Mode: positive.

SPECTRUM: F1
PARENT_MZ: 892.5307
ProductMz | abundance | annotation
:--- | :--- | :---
146.982 | 54 | C2H5NaO4P+
184.073 | 999 | 
185.077 | 79 | 
709.461 | 92 | C34H71NaO11P+
833.466 | 59 | 
Annotation: Tentative composition C46H80NNaO12P+. This ion alone may not settle the call. RT = 4.3 min Collision energy 30.

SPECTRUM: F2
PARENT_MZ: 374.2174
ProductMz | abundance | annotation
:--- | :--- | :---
88.112 | 999 | C5H14N+
104.885 | 534 | 
113.060 | 651 | C6H9O2+
Annotation: Tentative composition C18H32NO7+. This ion alone may not settle the call. The spectrum may be mixed. RT = 4.3 min Collision energy 30.

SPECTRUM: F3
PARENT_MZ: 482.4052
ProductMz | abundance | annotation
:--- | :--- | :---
84.956 | 163 | 
88.112 | 203 | 
89.059 | 836 | 
97.063 | 154 | 
133.075 | 147 | 
133.085 | 798 | 
177.112 | 231 | 
208.838 | 153 | 
283.174 | 450 | C12H27O7+
341.304 | 999 | 
380.063 | 150 | 
Annotation: Tentative composition C25H56NO7+. The spectrum may be mixed. RT = 4.3 min Collision energy 30.

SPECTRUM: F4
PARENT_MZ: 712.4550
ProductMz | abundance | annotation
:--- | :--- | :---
88.112 | 66 | C5H14N+
184.073 | 999 | C5H15NO4P+
187.996 | 52 | C2H7NO7P+
446.792 | 50 | 
582.773 | 62 | 
Annotation: Tentatively the lipid PS O-32:5 (C38H66NO9P, [M+H]+). This scan alone may not settle the call. RT = 4.3 min Collision energy 30.

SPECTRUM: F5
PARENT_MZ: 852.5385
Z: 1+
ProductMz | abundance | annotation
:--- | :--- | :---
184.073 | 999 | C5H15NO4P+
852.538 | 52 | precursor
Annotation: Tentative composition C46H79NO11P+. Class: Glycerophospholipids. RT = 4.3 min Collision energy 30.

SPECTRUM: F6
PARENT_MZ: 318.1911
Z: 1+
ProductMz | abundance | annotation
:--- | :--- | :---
58.920 | 339 | 
97.065 | 827 | C6H9O+
99.044 | 999 | C5H7O2+
101.060 | 908 | C5H9O2+
115.076 | 547 | C6H11O2+
Annotation: Composition C15H28NO6+; not identified further. This scan alone may not settle the call. RT = 4.3 min Collision energy 30.

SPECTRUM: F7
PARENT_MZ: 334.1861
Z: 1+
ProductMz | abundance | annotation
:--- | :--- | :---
95.085 | 371 | C7H11+
97.065 | 999 | C6H9O+
99.044 | 507 | C5H7O2+
101.060 | 528 | C5H9O2+
111.044 | 283 | C6H7O2+
113.060 | 844 | C6H9O2+
123.117 | 363 | C9H15+
278.149 | 257 | 
Annotation: Tentative composition C15H28NO7+. This scan alone may not settle the call. RT = 4.3 min Collision energy 30.

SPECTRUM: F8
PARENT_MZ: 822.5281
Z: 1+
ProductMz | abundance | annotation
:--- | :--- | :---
184.073 | 999 | C5H15NO4P+
639.459 | 49 | C33H68O9P+
Annotation: Tentative composition C45H77NO10P+. RT = 4.3 min Collision energy 30.

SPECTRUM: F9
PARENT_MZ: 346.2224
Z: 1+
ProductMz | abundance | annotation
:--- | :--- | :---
68.999 | 619 | 
88.112 | 999 | C5H14N+
99.044 | 808 | C5H7O2+
123.080 | 793 | C8H11O+
179.972 | 634 | 
Annotation: Composition C17H32NO6+; not identified further. This scan alone may not settle the call. RT = 4.3 min Collision energy 30.

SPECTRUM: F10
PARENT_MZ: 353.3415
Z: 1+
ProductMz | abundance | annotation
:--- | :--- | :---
56.008 | 541 | 
69.070 | 794 | C5H9+
83.085 | 893 | C6H11+
95.085 | 705 | C7H11+
109.101 | 999 | C8H13+
111.117 | 643 | C8H15+
121.102 | 512 | C9H13+
123.117 | 804 | C9H15+
128.048 | 469 | 
135.117 | 559 | C10H15+
Annotation: Tentatively the lipid FA 23:1 (C23H44O2, [M+H]+). RT = 4.3 min Collision energy 30.

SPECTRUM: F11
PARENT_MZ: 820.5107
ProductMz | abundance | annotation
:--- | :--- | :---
86.097 | 47 | C5H12N+
184.073 | 999 | 
185.077 | 40 | 
637.444 | 120 | 
761.439 | 44 | 
Annotation: Tentative composition C43H76NNaO10P+. Class: Glycerophospholipids. This ion alone may not settle the call. RT = 4.3 min Collision energy 30.

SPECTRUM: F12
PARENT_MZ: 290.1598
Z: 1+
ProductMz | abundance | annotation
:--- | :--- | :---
68.007 | 143 | 
127.075 | 231 | C7H11O2+
167.106 | 191 | C10H15O2+
169.086 | 999 | C9H13O3+
185.117 | 218 | C10H17O3+
227.130 | 361 | 
263.011 | 159 | 
Annotation: Likely formula C13H20O6 ([M+NH4]+, ion C13H24NO6+). RT = 4.3 min Collision energy 30.

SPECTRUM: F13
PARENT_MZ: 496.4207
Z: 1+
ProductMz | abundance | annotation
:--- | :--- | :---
76.978 | 259 | 
88.112 | 755 | 
89.060 | 980 | 
111.080 | 250 | C7H11O+
112.856 | 243 | 
121.875 | 263 | 
133.086 | 999 | 
177.112 | 463 | 
283.176 | 662 | 
355.321 | 797 | 
463.720 | 278 | 
Annotation: Tentative composition C26H58NO7+. The spectrum may be mixed. RT = 4.3 min Collision energy 30.

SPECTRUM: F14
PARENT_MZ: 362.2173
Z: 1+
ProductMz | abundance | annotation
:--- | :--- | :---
59.060 | 454 | 
88.112 | 522 | C5H14N+
97.065 | 999 | C6H9O+
99.044 | 854 | C5H7O2+
Annotation: Tentative composition C17H32NO7+. This scan alone may not settle the call. RT = 4.3 min Collision energy 30.

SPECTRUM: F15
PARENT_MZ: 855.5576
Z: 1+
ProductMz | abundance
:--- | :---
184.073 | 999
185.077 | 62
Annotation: Tentative composition C46H81NO11P+. The selected precursor is its M+1 isotope peak. RT = 4.3 min Collision energy 30.

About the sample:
Organism: Caenorhabditis elegans
MS platform: Thermo Orbitrap ID-X Tribrid
Genotype: wild type
Method: positive mode lipidomics, C18
Medium: NGM plates with OP50, 51 mM NaCl
Material: whole worms (day 1 adults)
Time: day 1 adult
Sample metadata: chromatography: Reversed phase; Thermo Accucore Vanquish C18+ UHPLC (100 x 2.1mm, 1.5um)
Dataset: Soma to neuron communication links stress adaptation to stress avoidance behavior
